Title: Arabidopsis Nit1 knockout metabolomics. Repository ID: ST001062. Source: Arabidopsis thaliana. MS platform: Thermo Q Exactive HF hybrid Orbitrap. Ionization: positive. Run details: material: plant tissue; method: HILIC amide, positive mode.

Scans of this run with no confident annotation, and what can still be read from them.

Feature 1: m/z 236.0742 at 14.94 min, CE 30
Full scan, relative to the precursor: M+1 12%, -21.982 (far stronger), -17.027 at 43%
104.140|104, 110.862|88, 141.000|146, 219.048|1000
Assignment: Ion formula probably C12H14NO2S+. (p = 0.88).
Peaks: m/z 141.000 C6H5O2S+ loss of C6H9N; m/z 219.048 C12H11O2S+ loss of NH3

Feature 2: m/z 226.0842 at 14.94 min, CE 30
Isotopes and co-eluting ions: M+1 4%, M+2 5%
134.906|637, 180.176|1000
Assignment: Ion formula C9H17KNO3+; adduct and structure open. Another ion of the same compound would help confirm this.

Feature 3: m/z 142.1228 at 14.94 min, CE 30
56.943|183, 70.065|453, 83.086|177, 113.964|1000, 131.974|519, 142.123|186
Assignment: Ion formula probably C8H16NO+. Much of the strong signal is not assigned to this ion. The spectrum may be mixed.

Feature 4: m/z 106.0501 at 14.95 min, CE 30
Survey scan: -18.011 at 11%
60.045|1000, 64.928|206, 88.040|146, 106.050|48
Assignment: [M+H]+ of C3H7NO3; best candidate, uncertain: SERINE, NC(CO)C(=O)O. (p = 0.62).
Chance of each structure for C3H7NO3 [M+H]+: SERINE, NC(CO)C(=O)O, p=62%; something else, p=38%
Peaks: m/z 60.045 C2H6NO+ loss of CH2O2; m/z 88.040 C3H6NO2+ loss of H2O; m/z 106.050 precursor

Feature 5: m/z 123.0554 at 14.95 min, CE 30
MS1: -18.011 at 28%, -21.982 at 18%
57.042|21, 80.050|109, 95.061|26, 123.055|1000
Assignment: C6H7N2O+; most likely C6H6N2O as [M+H]+. No structure assigned. (p = 0.82).
Chance of each structure for C6H6N2O [M+H]+: Nicotinamide, NC(=O)c1cccnc1, p=36%; Isonicotinamide, NC(=O)c1ccncc1, p=14%; 5-methyl-1,2-diazacyclohepta-4,6,7-trien-3-one, CC1=CC(=O)NN=C=C1, p=9%; something else, p=41%
Peaks: m/z 80.050 C5H6N+ loss of HNCO; m/z 95.061 C5H7N2+ loss of CO; m/z 123.055 precursor

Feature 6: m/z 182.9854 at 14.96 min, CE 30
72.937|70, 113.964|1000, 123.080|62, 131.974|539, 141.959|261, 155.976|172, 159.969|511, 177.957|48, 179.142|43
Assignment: Reads as inorganic or metal-containing ion. (p = 0.80)

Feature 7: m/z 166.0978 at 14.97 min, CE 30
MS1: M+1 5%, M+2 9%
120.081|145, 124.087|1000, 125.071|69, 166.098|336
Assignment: C8H12N3O+; most likely C8H11N3O as [M+H]+. No structure assigned. (p = 0.86).
Peaks: m/z 124.087 C6H10N3+ loss of C2H2O; m/z 125.071 C6H9N2O+ loss of C2H3N; m/z 166.098 precursor

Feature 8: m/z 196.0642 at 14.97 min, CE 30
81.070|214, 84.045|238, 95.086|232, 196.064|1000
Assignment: C6H14NO4S+; most likely C6H13NO4S as [M+H]+. No structure assigned. A better scan would help confirm this. (p = 0.79) The spectrum may be mixed.
Chance of each structure for C6H13NO4S [M+H]+: MES, O=S(=O)(O)CCN1CCOCC1, p=10%; something else, p=90%
Peaks: m/z 81.070 C6H9+ loss of H5NO4S; m/z 84.045 C4H6NO+ loss of C2H8O3S; m/z 196.064 precursor

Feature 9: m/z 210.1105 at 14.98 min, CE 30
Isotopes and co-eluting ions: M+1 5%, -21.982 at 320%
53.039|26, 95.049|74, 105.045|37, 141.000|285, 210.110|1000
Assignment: Ion formula C9H17NNaO3+; adduct and structure open. Another ion of the same compound would help confirm this.

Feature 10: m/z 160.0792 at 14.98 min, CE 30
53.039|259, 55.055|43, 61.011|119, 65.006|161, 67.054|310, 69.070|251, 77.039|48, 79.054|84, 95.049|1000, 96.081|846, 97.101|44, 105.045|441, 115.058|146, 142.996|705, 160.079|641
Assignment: [M+H]+ of C7H13NOS; best candidate, uncertain: 6-methylsulfinylhexanenitrile, C[S+]([O-])CCCCCC#N. (p = 0.52).
Chance of each structure for C7H13NOS [M+H]+: 6-methylsulfinylhexanenitrile, C[S+]([O-])CCCCCC#N, p=52%; 6-(methylthio)hexanenitrile oxide, CSCCCCCC#[N+][O-], p=7%; something else, p=41%
Peaks: m/z 53.039 C4H5+ loss of C3H9NOS; m/z 55.055 C4H7+ loss of C3H7NOS; m/z 61.011 C2H5S+ loss of C5H9NO; m/z 65.006 CH5OS+ loss of C6H9N; m/z 67.054 C5H7+ loss of C2H7NOS; m/z 69.070 C5H9+ loss of C2H5NOS; m/z 77.039 C6H5+ loss of CH9NOS; m/z 79.054 C6H7+ loss of CH7NOS; m/z 95.049 C6H7O+ loss of CH7NS; m/z 96.081 C6H10N+ loss of CH4OS; m/z 97.101 C7H13+ loss of HNOS; m/z 115.058 C6H11S+ loss of CH3NO; m/z 160.079 precursor

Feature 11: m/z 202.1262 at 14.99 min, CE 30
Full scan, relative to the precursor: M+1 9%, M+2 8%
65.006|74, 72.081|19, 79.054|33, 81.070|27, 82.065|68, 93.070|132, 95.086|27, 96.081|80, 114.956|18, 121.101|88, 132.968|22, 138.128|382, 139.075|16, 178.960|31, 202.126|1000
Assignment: [M+H]+ of C10H19NOS, probably 9-methanesulfinylnonanenitrile, C[S+]([O-])CCCCCCCCC#N. (p = 0.78).
Chance of each structure for C10H19NOS [M+H]+: 9-methanesulfinylnonanenitrile, C[S+]([O-])CCCCCCCCC#N, p=78%; something else, p=22%
Peaks: m/z 65.006 CH5OS+ loss of C9H15N; m/z 72.081 C4H10N+ loss of C6H10OS; m/z 79.054 C6H7+ loss of C4H13NOS; m/z 81.070 C6H9+ loss of C4H11NOS; m/z 82.065 C5H8N+ loss of C5H12OS; m/z 93.070 C7H9+ loss of C3H11NOS; m/z 95.086 C7H11+ loss of C3H9NOS; m/z 96.081 C6H10N+ loss of C4H10OS; m/z 121.101 C9H13+ loss of CH7NOS; m/z 138.128 C9H16N+ loss of CH4OS; m/z 202.126 precursor

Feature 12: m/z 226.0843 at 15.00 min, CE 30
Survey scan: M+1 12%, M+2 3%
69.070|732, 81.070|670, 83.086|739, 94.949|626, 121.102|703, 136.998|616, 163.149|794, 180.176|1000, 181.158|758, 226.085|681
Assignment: Ion formula C9H17KNO3+; adduct and structure open. Another ion of the same compound would help confirm this.

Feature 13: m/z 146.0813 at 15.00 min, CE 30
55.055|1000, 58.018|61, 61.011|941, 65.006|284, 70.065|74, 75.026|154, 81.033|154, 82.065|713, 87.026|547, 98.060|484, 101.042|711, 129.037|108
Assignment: Tentatively N-Isobutyrylglycine, CC(C)C(=O)NCC(=O)O or a related isomer (C6H11NO3, [M+H]+). The spectrum may be mixed.
